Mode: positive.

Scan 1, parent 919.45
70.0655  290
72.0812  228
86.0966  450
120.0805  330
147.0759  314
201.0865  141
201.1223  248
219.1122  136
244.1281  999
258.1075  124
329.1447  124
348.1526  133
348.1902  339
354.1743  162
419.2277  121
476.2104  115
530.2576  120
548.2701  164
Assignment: Fragments with one fitting formula: 147.0759 C5H11N2O3+, 120.0805 C8H10N+, 86.0966 C5H12N+. Commonly read as 120.0805 (phenylalanine immonium), 86.0966 (leucine or isoleucine immonium), though other structures fit. No formula scored well. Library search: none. RT 9.3 min.

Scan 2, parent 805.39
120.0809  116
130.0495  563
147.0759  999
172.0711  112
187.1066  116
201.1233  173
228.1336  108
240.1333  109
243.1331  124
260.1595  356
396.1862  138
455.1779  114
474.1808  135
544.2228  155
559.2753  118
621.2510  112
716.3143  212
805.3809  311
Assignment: Fragments with one fitting formula: 147.0759 C5H11N2O3+, 130.0495 C5H8NO3+, 120.0809 C8H10N+. No formula scored well. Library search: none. RT 9.2 min.

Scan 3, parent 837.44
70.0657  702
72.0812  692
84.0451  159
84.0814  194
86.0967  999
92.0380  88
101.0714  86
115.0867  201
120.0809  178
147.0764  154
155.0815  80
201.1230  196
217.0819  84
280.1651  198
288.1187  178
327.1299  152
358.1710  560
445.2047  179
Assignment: Fragments with one fitting formula: 86.0967 C5H12N+, 72.0812 C4H10N+, 70.0657 C4H8N+. Commonly read as 86.0967 (leucine or isoleucine immonium), 70.0657 (proline immonium), though other structures fit. No formula scored well. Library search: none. RT 9.1 min.

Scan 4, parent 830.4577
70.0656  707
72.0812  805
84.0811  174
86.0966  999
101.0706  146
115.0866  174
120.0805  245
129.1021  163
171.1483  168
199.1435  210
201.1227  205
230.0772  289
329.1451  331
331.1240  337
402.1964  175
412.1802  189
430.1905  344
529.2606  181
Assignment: Fragments with one fitting formula: 86.0966 C5H12N+, 72.0812 C4H10N+, 70.0656 C4H8N+. Commonly read as 86.0966 (leucine or isoleucine immonium), 70.0656 (proline immonium), though other structures fit. No formula scored well. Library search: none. RT 9.2 min.

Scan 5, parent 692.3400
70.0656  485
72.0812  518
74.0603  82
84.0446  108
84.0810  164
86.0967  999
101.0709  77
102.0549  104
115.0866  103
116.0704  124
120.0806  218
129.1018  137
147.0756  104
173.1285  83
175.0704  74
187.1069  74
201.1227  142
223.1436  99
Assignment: Fragments with one fitting formula: 86.0967 C5H12N+, 72.0812 C4H10N+, 70.0656 C4H8N+. Commonly read as 86.0967 (leucine or isoleucine immonium), 70.0656 (proline immonium), though other structures fit. No formula scored well. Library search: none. RT 9.3 min.

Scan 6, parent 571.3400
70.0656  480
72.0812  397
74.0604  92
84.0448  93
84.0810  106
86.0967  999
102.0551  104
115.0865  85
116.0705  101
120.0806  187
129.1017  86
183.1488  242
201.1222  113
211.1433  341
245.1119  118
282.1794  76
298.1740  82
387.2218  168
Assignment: Fragments with one fitting formula: 86.0967 C5H12N+, 72.0812 C4H10N+, 70.0656 C4H8N+. Commonly read as 86.0967 (leucine or isoleucine immonium), 70.0656 (proline immonium), though other structures fit. No formula scored well. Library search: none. RT 9.3 min.

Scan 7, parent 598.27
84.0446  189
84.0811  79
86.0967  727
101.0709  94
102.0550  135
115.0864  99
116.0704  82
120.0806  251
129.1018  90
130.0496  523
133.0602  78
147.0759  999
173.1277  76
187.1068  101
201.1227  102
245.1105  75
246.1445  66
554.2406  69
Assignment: Fragments with one fitting formula: 147.0759 C5H11N2O3+, 130.0496 C5H8NO3+, 86.0967 C5H12N+. Commonly read as 86.0967 (leucine or isoleucine immonium), though other structures fit. No formula scored well. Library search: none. RT 9.4 min.

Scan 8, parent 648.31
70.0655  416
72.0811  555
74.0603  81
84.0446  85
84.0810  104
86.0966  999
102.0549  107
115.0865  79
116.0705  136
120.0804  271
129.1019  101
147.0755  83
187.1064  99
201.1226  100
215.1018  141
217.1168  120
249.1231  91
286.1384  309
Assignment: Fragments with one fitting formula: 86.0966 C5H12N+, 72.0811 C4H10N+, 70.0655 C4H8N+. Commonly read as 86.0966 (leucine or isoleucine immonium), 70.0655 (proline immonium), though other structures fit. No formula scored well. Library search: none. RT 9.4 min.

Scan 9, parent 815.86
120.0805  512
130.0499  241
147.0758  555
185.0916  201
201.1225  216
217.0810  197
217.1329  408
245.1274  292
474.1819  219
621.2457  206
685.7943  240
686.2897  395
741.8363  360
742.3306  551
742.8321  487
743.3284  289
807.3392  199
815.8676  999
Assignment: Fragments with one fitting formula: 147.0758 C5H11N2O3+, 130.0499 C5H8NO3+, 120.0805 C8H10N+. Commonly read as 120.0805 (phenylalanine immonium), though other structures fit. No formula scored well. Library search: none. RT 9.4 min.

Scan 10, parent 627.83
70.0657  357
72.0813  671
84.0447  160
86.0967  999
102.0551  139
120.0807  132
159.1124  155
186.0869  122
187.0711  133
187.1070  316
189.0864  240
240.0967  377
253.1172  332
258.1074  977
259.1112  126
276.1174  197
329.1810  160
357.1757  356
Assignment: Fragments with one fitting formula: 86.0967 C5H12N+, 72.0813 C4H10N+, 70.0657 C4H8N+. Commonly read as 86.0967 (leucine or isoleucine immonium), 70.0657 (proline immonium), though other structures fit. No formula scored well. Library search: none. RT 9.2 min.

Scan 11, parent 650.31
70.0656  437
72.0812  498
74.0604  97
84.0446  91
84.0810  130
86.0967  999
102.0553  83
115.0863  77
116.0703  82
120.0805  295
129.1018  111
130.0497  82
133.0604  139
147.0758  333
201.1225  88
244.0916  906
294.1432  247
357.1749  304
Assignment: Fragments with one fitting formula: 86.0967 C5H12N+, 72.0812 C4H10N+, 70.0656 C4H8N+. Commonly read as 86.0967 (leucine or isoleucine immonium), 70.0656 (proline immonium), though other structures fit. No formula scored well. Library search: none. RT 9.4 min.

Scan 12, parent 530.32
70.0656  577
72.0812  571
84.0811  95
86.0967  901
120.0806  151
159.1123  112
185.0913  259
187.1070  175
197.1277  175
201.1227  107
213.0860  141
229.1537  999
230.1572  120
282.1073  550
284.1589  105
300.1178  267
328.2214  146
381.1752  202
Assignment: Fragments with one fitting formula: 86.0967 C5H12N+, 72.0812 C4H10N+, 70.0656 C4H8N+. Commonly read as 86.0967 (leucine or isoleucine immonium), 70.0656 (proline immonium), though other structures fit. No formula scored well. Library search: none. RT 9.2 min.

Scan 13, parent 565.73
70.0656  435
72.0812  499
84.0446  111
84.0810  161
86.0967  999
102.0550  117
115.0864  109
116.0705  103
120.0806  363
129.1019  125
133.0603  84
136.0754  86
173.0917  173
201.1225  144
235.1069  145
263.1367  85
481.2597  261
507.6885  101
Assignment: Fragments with one fitting formula: 86.0967 C5H12N+, 72.0812 C4H10N+, 70.0656 C4H8N+. Commonly read as 86.0967 (leucine or isoleucine immonium), 70.0656 (proline immonium), though other structures fit. No formula scored well. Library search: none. RT 9.4 min.

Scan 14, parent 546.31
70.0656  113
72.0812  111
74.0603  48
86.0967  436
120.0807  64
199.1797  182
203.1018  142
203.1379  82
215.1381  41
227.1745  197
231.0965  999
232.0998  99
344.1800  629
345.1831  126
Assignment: Fragments with one fitting formula: 86.0967 C5H12N+, 72.0812 C4H10N+, 70.0656 C4H8N+. Commonly read as 86.0967 (leucine or isoleucine immonium), though other structures fit. No formula scored well. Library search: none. RT 9.2 min.

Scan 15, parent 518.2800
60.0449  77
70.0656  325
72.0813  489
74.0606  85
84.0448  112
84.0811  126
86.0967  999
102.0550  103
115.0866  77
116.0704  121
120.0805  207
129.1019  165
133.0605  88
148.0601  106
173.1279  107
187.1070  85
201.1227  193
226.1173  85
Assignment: Fragments with one fitting formula: 86.0967 C5H12N+, 72.0813 C4H10N+, 70.0656 C4H8N+. Commonly read as 86.0967 (leucine or isoleucine immonium), 70.0656 (proline immonium), though other structures fit. No formula scored well. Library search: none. RT 9.1 min.

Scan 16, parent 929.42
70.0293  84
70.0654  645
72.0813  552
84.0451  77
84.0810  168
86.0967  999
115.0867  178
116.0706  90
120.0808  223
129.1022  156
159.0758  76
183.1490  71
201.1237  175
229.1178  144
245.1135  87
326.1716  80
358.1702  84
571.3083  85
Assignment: Fragments with one fitting formula: 86.0967 C5H12N+, 72.0813 C4H10N+, 70.0654 C4H8N+. Commonly read as 86.0967 (leucine or isoleucine immonium), 70.0654 (proline immonium), though other structures fit. No formula scored well. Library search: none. RT 9.4 min.

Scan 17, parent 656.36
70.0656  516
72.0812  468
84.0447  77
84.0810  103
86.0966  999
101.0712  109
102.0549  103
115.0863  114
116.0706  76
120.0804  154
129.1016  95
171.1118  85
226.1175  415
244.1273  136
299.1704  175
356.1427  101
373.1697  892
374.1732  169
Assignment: Fragments with one fitting formula: 86.0966 C5H12N+, 72.0812 C4H10N+, 70.0656 C4H8N+. Commonly read as 86.0966 (leucine or isoleucine immonium), 70.0656 (proline immonium), though other structures fit. No formula scored well. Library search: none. RT 9.3 min.

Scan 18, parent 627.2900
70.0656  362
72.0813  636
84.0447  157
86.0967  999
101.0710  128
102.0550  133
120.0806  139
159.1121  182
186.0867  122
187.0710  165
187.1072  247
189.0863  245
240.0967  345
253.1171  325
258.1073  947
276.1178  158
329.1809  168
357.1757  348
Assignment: Fragments with one fitting formula: 86.0967 C5H12N+, 72.0813 C4H10N+, 70.0656 C4H8N+. Commonly read as 86.0967 (leucine or isoleucine immonium), 70.0656 (proline immonium), though other structures fit. No formula scored well. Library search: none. RT 9.2 min.

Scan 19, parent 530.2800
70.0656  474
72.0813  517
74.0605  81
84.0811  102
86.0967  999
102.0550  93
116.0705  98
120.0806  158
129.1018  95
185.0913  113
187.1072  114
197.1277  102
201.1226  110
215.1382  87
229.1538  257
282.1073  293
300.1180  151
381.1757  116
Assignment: Fragments with one fitting formula: 86.0967 C5H12N+, 72.0813 C4H10N+, 70.0656 C4H8N+. Commonly read as 86.0967 (leucine or isoleucine immonium), 70.0656 (proline immonium), though other structures fit. No formula scored well. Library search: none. RT 9.3 min.

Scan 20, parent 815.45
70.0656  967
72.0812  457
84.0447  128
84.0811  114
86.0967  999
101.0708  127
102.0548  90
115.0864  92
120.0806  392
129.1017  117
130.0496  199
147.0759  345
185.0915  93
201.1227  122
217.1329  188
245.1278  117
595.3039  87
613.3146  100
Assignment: Fragments with one fitting formula: 86.0967 C5H12N+, 72.0812 C4H10N+, 70.0656 C4H8N+. Commonly read as 86.0967 (leucine or isoleucine immonium), 70.0656 (proline immonium), though other structures fit. No formula scored well. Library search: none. RT 9.3 min.

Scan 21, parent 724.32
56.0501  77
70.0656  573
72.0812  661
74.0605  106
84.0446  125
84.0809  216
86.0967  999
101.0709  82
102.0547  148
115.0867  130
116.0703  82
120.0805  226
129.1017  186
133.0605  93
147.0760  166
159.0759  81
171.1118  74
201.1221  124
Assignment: Fragments with one fitting formula: 86.0967 C5H12N+, 72.0812 C4H10N+, 70.0656 C4H8N+. Commonly read as 86.0967 (leucine or isoleucine immonium), 70.0656 (proline immonium), though other structures fit. No formula scored well. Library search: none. RT 9.2 min.

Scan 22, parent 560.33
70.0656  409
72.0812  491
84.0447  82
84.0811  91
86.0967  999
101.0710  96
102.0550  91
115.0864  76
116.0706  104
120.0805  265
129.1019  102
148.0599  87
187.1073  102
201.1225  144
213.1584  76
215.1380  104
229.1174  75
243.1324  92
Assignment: Fragments with one fitting formula: 86.0967 C5H12N+, 72.0812 C4H10N+, 70.0656 C4H8N+. Commonly read as 86.0967 (leucine or isoleucine immonium), 70.0656 (proline immonium), though other structures fit. No formula scored well. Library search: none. RT 9.2 min.

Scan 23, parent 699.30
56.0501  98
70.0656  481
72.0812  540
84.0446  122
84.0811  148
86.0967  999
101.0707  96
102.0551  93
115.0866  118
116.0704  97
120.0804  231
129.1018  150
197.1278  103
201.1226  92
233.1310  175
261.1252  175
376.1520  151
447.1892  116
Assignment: Fragments with one fitting formula: 86.0967 C5H12N+, 72.0812 C4H10N+, 70.0656 C4H8N+. Commonly read as 86.0967 (leucine or isoleucine immonium), 70.0656 (proline immonium), though other structures fit. No formula scored well. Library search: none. RT 9.2 min.

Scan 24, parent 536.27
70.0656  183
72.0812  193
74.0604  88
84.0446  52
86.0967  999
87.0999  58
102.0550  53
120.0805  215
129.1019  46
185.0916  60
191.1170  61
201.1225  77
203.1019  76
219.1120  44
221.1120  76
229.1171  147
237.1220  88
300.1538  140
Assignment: Fragments with one fitting formula: 120.0805 C8H10N+, 86.0967 C5H12N+, 72.0812 C4H10N+. Commonly read as 120.0805 (phenylalanine immonium), 86.0967 (leucine or isoleucine immonium), though other structures fit. No formula scored well. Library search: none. RT 9.4 min.

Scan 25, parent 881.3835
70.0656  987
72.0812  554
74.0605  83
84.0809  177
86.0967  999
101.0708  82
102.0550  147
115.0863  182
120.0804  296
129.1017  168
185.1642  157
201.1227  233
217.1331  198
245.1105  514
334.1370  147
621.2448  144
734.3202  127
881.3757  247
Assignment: Fragments with one fitting formula: 86.0967 C5H12N+, 72.0812 C4H10N+, 70.0656 C4H8N+. Commonly read as 86.0967 (leucine or isoleucine immonium), 70.0656 (proline immonium), though other structures fit. No formula scored well. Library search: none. RT 9.3 min.

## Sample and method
Organism: Nostoc punctiforme
Instrument: Q Exactive
Preparation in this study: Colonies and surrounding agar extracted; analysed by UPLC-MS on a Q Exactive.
Extract: agar surrounding colonies
Genotype: pks2 knockout
Strain: ATCC 29133 (PCC 73102)
Project: Nostoc punctiforme ATCC 29133
MassIVE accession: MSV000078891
